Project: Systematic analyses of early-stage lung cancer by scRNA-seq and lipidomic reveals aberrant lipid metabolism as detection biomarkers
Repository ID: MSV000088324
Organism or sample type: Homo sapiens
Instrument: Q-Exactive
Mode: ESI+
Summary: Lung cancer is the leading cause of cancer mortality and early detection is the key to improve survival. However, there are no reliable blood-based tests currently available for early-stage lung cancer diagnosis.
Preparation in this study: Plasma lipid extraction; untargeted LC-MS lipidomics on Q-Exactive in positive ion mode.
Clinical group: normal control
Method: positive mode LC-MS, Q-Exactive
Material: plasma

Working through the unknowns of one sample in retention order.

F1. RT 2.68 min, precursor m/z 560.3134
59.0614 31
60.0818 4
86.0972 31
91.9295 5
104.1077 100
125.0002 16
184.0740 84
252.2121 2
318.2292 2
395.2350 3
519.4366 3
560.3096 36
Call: Small ions: 104.1077 C5H14NO+, 86.0972 C5H12N+, 59.0614 C2H7N2+. Often a marker: 104.1077 (choline); isomers are possible. No formula scored well. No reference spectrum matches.

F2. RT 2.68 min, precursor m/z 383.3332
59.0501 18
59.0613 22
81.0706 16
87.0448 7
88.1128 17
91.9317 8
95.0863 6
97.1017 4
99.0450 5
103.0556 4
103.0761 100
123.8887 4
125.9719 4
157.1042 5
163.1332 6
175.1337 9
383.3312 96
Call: Tentative composition C27H43O+. The call may need more than this one scan. Some main peaks are unassigned, so the spectrum may be mixed.

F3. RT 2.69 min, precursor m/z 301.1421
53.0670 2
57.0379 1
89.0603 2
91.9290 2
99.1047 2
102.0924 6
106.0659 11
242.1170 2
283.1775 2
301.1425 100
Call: Small ions: 106.0659 C7H8N+, 102.0924 C5H12NO+, 89.0603 C4H9O2+. Often a marker: 89.0603 (polyethylene glycol unit); isomers are possible. No formula scored well. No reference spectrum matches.

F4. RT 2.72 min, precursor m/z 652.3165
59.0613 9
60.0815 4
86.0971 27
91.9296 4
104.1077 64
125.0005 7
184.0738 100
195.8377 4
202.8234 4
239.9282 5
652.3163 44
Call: Small ions: 104.1077 C5H14NO+, 86.0971 C5H12N+, 59.0613 C2H7N2+. Often a marker: 104.1077 (choline); isomers are possible. No formula scored well. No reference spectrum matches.

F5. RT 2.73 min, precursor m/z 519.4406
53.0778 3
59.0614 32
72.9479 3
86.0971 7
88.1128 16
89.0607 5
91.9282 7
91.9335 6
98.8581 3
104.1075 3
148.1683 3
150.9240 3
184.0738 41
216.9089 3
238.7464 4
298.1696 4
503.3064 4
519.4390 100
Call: Small ions: 104.1075 C5H14NO+, 89.0607 C4H9O2+, 88.1128 C5H14N+, 86.0971 C5H12N+, 59.0614 C2H7N2+. No formula scored well. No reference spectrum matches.

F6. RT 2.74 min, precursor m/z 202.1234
102.0921 1
145.0882 1
173.0840 2
174.0917 42 C11H12NO+ (C2H4 lost)
175.0952 4
202.1230 100 C13H16NO+ (precursor)
Call: [M+H]+ of C13H15NO; best candidate, uncertain: 6-ethoxy-2,4-dimethylquinoline, CCOc1ccc2nc(C)cc(C)c2c1.
Possible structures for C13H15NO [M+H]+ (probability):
- 6-ethoxy-2,4-dimethylquinoline, CCOc1ccc2nc(C)cc(C)c2c1 (0.67)
- something else (0.33)

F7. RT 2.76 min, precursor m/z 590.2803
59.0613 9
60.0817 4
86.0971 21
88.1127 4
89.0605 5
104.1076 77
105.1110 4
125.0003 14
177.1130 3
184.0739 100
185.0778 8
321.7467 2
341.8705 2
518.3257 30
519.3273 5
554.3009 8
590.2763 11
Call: Candidate ion formulas, none certain: C32H45KN3O3S+, score 0.59. If right, neutral C32H45N3O3S, [M+K]+. If C32H45KN3O3S+: fragments: 125.0003 C4H6KO2+, 104.1076 C5H14NO+, 86.0971 C5H12N+, 59.0613 C2H7N2+. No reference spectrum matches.

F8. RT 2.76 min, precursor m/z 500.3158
57.0708 12 C4H9+
59.0614 20
71.0863 10 C5H11+
85.1020 10 C6H13+
88.1129 100 C5H14N+
89.1162 2
101.0605 8 C5H9O2+
111.0448 7 C6H7O2+
129.0551 8 C6H9O3+
147.0658 3
297.2425 3
359.2597 3
Call: Tentative composition C26H47NO6P+. This ion alone may not settle the call.
